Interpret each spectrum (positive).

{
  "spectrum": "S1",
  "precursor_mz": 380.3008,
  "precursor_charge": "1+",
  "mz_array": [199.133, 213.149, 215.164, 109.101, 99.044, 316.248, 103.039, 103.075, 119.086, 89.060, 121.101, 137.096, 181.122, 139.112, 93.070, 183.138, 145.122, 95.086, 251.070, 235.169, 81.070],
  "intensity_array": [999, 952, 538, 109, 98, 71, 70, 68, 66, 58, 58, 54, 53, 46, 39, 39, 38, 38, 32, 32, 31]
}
Ion C19H42NO6+, likely [M+NH4]+ of C19H38O6; structure open. Much of the strong signal is not assigned to this ion. Eluted at 632 s.

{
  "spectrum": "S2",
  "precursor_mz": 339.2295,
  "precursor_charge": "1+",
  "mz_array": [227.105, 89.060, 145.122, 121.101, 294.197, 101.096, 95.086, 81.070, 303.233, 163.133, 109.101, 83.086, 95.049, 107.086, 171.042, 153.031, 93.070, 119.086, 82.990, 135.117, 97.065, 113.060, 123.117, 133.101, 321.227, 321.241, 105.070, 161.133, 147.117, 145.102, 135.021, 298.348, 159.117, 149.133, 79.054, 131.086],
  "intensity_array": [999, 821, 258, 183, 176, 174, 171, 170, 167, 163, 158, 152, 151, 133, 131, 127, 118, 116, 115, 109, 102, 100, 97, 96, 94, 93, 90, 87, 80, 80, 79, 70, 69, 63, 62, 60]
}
By mass alone: 163.133 C8H19O3+, 161.133 C12H17+, 159.117 C12H15+, 149.133 C11H17+, 147.117 C11H15+, 145.122 C8H17O2+, 135.117 C10H15+, 133.101 C10H13+, 131.086 C10H11+, 123.117 C9H15+, 121.101 C9H13+, 119.086 C9H11+, 113.060 C6H9O2+, 109.101 C8H13+, 107.086 C8H11+, 105.070 C8H9+, 101.096 C6H13O+, 97.065 C6H9O+, 95.086 C7H11+, 95.049 C6H7O+, 93.070 C7H9+, 89.060 C4H9O2+, 83.086 C6H11+, 81.070 C6H9+, 79.054 C6H7+. Commonly read as 89.060 (polyethylene glycol unit), though other structures fit. Candidate ion formulas, none certain: C16H36O5P+, score 0.10. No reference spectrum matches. Eluted at 633 s.

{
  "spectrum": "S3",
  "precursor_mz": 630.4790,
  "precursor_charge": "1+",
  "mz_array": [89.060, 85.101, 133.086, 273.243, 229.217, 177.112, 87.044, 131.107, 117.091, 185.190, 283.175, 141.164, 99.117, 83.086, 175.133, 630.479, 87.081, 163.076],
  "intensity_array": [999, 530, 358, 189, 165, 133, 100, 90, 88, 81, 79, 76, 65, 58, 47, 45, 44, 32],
  "label": ["C4H9O2+", "C6H13+", "C6H13O3+", "C16H33O3+", "C14H29O2+", "C8H17O4+", "C4H7O2+", "C7H15O2+", "C6H13O2+", "C12H25O+", "C12H27O7+", "C10H21+", "C7H15+", "C6H11+", "C9H19O3+", "C31H68NO11+ (precursor)", "C5H11O+", ""]
}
[M+NH4]+ of C31H64O11; a weak lead is CCCCCCCCCCCOCCOCCOCCOCCOCCOCCOCCOCCOCCOCCO or something close to it. (p = 0.52). Eluted at 633 s.

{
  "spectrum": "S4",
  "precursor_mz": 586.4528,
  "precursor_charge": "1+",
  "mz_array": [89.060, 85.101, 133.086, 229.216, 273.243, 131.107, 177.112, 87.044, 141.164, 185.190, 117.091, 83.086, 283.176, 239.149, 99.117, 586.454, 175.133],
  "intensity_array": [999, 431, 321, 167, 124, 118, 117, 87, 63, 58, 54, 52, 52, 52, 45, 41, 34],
  "label": ["C4H9O2+", "C6H13+", "C6H13O3+", "C14H29O2+", "C16H33O3+", "C7H15O2+", "C8H17O4+", "C4H7O2+", "C10H21+", "C12H25O+", "C6H13O2+", "C6H11+", "C12H27O7+", "C10H23O6+", "C7H15+", "C29H64NO10+ (precursor)", ""]
}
[M+NH4]+ of C29H60O10; a weak lead is CCCCCCCCCCCOCCOCCOCCOCCOCCOCCOCCOCCOCCO or something close to it. Class: Organooxygen compounds. (p = 0.51). Eluted at 634 s.

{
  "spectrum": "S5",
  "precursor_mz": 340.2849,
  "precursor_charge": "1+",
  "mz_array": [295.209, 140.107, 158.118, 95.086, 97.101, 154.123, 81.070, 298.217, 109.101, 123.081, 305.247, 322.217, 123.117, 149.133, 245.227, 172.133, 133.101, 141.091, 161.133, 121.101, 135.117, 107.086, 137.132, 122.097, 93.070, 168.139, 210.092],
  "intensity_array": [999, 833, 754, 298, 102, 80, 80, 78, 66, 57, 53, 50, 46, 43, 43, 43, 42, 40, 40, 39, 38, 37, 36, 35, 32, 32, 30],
  "label": ["", "C8H14NO+", "C8H16NO2+", "C7H11+", "C7H13+", "C9H16NO+", "C6H9+", "", "C8H13+", "C8H11O+", "", "", "C9H15+", "C11H17+", "C18H29+", "C9H18NO2+", "C10H13+", "", "", "", "", "", "", "", "", "", ""]
}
Ion C20H38NO3+, likely [M+H]+ of C20H37NO3; structure open. (p = 0.78). Eluted at 635 s.

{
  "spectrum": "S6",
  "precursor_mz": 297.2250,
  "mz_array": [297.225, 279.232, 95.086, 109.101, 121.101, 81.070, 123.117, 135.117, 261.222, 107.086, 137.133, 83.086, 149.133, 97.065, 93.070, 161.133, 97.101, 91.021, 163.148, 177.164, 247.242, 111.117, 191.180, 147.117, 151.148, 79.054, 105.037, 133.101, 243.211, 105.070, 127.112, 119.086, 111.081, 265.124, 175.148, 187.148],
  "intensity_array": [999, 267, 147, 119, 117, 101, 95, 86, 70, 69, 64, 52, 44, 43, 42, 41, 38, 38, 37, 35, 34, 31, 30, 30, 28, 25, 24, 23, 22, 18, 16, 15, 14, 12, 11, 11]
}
By mass alone: 163.148 C12H19+, 151.148 C11H19+, 149.133 C11H17+, 137.133 C10H17+, 135.117 C10H15+, 127.112 C8H15O+, 123.117 C9H15+, 121.101 C9H13+, 111.117 C8H15+, 111.081 C7H11O+, 109.101 C8H13+, 107.086 C8H11+, 97.101 C7H13+, 97.065 C6H9O+, 95.086 C7H11+, 93.070 C7H9+, 83.086 C6H11+, 81.070 C6H9+, 79.054 C6H7+. No confident formula. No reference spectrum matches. Eluted at 636 s.

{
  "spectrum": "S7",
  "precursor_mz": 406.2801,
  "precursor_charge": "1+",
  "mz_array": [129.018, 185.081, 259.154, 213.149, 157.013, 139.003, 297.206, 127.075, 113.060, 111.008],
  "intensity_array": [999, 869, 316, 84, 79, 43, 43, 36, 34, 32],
  "label": ["C5H5O4+", "C9H13O4+", "C13H23O5+", "C12H21O3+", "C6H5O5+", "", "C17H29O4+", "", "", ""]
}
[M+NH4]+ of C20H36O7; a weak lead is CCCCCCOC(=O)C(O)(CC(=O)OCCCC)CC(=O)OCCCC or something close to it. Class: Carboxylic acids and derivatives. (p = 0.53). Eluted at 637 s.
Candidates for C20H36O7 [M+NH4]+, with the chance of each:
- CCCCCCOC(=O)C(O)(CC(=O)OCCCC)CC(=O)OCCCC: 0.25
- CCCCCCOC(=O)CC(O)(CC(=O)OCCCC)C(=O)OCCCC (in silico): 0.10
- none of these: 0.65

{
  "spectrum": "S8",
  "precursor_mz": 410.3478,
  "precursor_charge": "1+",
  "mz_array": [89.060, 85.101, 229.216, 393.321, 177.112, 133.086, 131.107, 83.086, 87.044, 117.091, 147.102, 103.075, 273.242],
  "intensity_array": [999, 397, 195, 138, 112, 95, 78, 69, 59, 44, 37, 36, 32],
  "label": ["", "C6H13+", "", "C21H45O6+", "", "", "C7H15O2+", "C6H11+", "C4H7O2+", "C6H13O2+", "", "", ""]
}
[M+NH4]+ of C21H44O6; a weak lead is 2-[2-[2-[2-(2-undecoxyethoxy)ethoxy]ethoxy]ethoxy]ethanol, CCCCCCCCCCCOCCOCCOCCOCCOCCO or something close to it. (p = 0.51). Eluted at 637 s.

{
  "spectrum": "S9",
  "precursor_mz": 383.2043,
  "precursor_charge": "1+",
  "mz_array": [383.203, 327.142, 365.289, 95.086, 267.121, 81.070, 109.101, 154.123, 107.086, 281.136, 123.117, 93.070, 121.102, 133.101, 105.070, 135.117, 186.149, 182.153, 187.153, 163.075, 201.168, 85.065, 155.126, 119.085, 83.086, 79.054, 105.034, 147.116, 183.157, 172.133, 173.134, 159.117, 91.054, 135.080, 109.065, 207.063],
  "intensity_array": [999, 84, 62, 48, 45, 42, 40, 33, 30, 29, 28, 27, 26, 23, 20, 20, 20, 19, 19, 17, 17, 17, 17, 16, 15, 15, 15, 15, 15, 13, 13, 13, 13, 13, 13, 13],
  "label": ["C18H32NaO7+ (precursor)", "C14H24NaO7+", "", "C7H11+", "C12H20NaO5+", "C6H9+", "C8H13+", "", "C8H11+", "C13H22NaO5+", "C9H15+", "C7H9+", "C9H13+", "C10H13+", "C8H9+", "C10H15+", "", "", "", "C10H11O2+", "", "C5H9O+", "", "C9H11+", "C6H11+", "C6H7+", "C7H5O+", "C11H15+", "", "", "", "C12H15+", "C7H7+", "C9H11O+", "C7H9O+", "C9H12NaO4+"]
}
[M+Na]+ of C18H32O7; a weak lead is Tributyl citrate, CCCCOC(=O)CC(O)(CC(=O)OCCCC)C(=O)OCCCC or something close to it. A better scan would help confirm this. (p = 0.52). Eluted at 638 s.
Candidates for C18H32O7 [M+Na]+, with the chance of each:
- Tributyl citrate, CCCCOC(=O)CC(O)(CC(=O)OCCCC)C(=O)OCCCC: 0.10
- none of these: 0.90

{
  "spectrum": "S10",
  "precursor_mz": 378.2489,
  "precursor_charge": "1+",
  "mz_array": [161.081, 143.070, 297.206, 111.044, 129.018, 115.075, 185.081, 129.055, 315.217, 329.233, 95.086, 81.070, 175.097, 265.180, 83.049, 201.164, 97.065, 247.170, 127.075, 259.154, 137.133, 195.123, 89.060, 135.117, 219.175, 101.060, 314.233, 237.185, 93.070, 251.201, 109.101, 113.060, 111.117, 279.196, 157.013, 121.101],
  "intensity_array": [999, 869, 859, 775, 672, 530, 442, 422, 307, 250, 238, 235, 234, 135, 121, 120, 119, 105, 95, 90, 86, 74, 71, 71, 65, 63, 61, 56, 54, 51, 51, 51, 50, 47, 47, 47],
  "label": ["C7H13O4+", "C7H11O3+", "C17H29O4+", "C6H7O2+", "C5H5O4+", "C6H11O2+", "C9H13O4+", "C6H9O3+", "C17H31O5+", "", "C7H11+", "C6H9+", "C8H15O4+", "C16H25O3+", "C5H7O+", "C15H21+", "C6H9O+", "C16H23O2+", "C7H11O2+", "C13H23O5+", "C10H17+", "C8H19O5+", "C4H9O2+", "C10H15+", "C15H23O+", "C5H9O2+", "C17H32NO4+", "C15H25O2+", "C7H9+", "C16H27O2+", "C8H13+", "C6H9O2+", "C8H15+", "C17H27O3+", "C6H5O5+", "C9H13+"]
}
[M+NH4]+ of C18H32O7; best candidate, uncertain: Tributyl citrate, CCCCOC(=O)CC(O)(CC(=O)OCCCC)C(=O)OCCCC. Class: Carboxylic acids and derivatives. (p = 0.56). Eluted at 638 s.
Candidates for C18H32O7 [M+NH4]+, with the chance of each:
- Tributyl citrate, CCCCOC(=O)CC(O)(CC(=O)OCCCC)C(=O)OCCCC: 0.56
- tris(2-methylpropyl) 2-hydroxypropane-1,2,3-tricarboxylate, CC(C)COC(=O)CC(O)(CC(=O)OCC(C)C)C(=O)OCC(C)C: 0.10
- CCCCOC(=O)CC(O)(CC(=O)OCC(C)C)C(=O)OCC(C)C: 0.04
- none of these: 0.30

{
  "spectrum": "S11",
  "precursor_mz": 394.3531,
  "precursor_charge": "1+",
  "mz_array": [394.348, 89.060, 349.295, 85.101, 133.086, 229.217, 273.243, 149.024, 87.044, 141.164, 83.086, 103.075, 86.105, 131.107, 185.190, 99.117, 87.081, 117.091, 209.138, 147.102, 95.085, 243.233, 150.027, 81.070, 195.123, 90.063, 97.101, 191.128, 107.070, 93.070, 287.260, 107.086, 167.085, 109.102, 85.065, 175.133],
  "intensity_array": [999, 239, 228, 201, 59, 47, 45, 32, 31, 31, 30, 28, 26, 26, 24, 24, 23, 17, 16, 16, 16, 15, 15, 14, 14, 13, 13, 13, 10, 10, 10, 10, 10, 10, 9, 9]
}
Neutral losses: C2H7N to 349.295. By mass alone: 147.102 C7H15O3+, 141.164 C10H21+, 133.086 C6H13O3+, 131.107 C7H15O2+, 117.091 C6H13O2+, 103.075 C5H11O2+, 99.117 C7H15+, 97.101 C7H13+, 95.085 C7H11+, 89.060 C4H9O2+, 87.081 C5H11O+, 87.044 C4H7O2+, 85.101 C6H13+, 83.086 C6H11+, 81.070 C6H9+. Commonly read as 133.086 (polyethylene glycol unit), 89.060 (polyethylene glycol unit), though other structures fit. No confident formula. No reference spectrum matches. Eluted at 640 s.

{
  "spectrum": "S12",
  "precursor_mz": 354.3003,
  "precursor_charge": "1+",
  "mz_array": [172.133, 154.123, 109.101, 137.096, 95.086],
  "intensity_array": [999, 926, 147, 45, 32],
  "label": ["C9H18NO2+", "C9H16NO+", "C8H13+", "C9H13O+", ""]
}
[M+H]+ of C21H39NO3; a weak lead is 2-[1-[(dodecanoylamino)methyl]cyclohexyl]acetic acid, CCCCCCCCCCCC(=O)NCC1(CC(=O)O)CCCCC1 or something close to it. (p = 0.50). Eluted at 641 s.
Candidates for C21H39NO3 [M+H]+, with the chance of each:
- 2-[1-[(dodecanoylamino)methyl]cyclohexyl]acetic acid, CCCCCCCCCCCC(=O)NCC1(CC(=O)O)CCCCC1: 0.50
- none of these: 0.50

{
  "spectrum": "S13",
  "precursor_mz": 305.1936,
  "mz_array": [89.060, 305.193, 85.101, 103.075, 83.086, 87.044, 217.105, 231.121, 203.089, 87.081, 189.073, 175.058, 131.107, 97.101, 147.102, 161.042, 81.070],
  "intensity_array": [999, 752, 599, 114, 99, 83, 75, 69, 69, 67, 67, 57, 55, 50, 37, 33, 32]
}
Best ion formula, uncertain: C19H29OS+. A better scan would help confirm this. Eluted at 642 s.

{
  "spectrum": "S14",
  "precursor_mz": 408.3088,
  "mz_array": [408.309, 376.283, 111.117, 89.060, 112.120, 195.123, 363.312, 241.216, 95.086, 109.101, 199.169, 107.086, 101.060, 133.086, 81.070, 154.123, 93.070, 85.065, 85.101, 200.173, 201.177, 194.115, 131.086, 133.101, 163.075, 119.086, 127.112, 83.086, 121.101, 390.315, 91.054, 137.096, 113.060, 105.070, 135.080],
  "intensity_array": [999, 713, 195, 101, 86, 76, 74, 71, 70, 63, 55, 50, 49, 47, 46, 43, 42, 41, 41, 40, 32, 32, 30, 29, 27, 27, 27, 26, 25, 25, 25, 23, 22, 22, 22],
  "label": ["C22H43NNaO4+ (precursor)", "C21H39NNaO3+", "C8H15+", "", "", "", "", "C15H29O2+", "C7H11+", "C8H13+", "C12H23O2+", "C8H11+", "C5H9O2+", "", "C6H9+", "C9H16NO+", "C7H9+", "C5H9O+", "C6H13+", "", "", "C9H17NNaO2+", "C10H11+", "C10H13+", "", "", "", "", "", "", "", "", "", "", ""]
}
Best ion formula, uncertain: C22H43NNaO4+. Another ion of the same compound would help confirm this. (p = 0.80). Eluted at 642 s.

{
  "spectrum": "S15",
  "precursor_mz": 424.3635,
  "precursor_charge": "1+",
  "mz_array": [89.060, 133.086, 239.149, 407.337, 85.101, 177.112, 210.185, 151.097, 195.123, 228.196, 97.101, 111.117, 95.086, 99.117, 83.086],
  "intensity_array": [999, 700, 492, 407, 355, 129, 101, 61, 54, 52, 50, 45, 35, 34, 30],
  "label": ["", "", "C10H23O6+", "C22H47O6+", "C6H13+", "", "C13H24NO+", "C6H15O4+", "C8H19O5+", "C13H26NO2+", "C7H13+", "C8H15+", "", "", ""]
}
Likely Laureth-5, CCCCCCCCCCCCOCCOCCOCCOCCOCCO or a close isomer (C22H46O6, [M+NH4]+). (p = 0.81). Eluted at 642 s.
Candidates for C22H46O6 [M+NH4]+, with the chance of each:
- Laureth-5, CCCCCCCCCCCCOCCOCCOCCOCCOCCO: 0.81
- none of these: 0.19

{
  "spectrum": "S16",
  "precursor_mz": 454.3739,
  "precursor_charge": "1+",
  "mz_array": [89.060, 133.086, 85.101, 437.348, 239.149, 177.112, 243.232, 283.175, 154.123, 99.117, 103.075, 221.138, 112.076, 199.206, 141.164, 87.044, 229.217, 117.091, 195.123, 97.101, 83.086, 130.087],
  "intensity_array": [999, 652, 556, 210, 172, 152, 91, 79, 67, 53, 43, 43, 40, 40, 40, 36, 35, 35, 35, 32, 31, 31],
  "label": ["C4H9O2+", "C6H13O3+", "C6H13+", "C23H49O7+", "C10H23O6+", "C8H17O4+", "C15H31O2+", "C12H27O7+", "C9H16NO+", "C7H15+", "C5H11O2+", "C10H21O5+", "", "", "", "", "", "", "", "", "", ""]
}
Ion C23H52NO7+, likely [M+NH4]+ of C23H48O7; structure open. (p = 0.98). Eluted at 643 s.
Candidates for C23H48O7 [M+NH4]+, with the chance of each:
- CCCCCCCCCCCOCCOCCOCCOCCOCCOCCO: 0.10
- CCCCCCCCCCOCC(C)OCCOCCOCCOCCOCCO (in silico): 0.10
- none of these: 0.80

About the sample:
Source given for the study: environmental samples
Mass spectrometer: Q Exactive
Study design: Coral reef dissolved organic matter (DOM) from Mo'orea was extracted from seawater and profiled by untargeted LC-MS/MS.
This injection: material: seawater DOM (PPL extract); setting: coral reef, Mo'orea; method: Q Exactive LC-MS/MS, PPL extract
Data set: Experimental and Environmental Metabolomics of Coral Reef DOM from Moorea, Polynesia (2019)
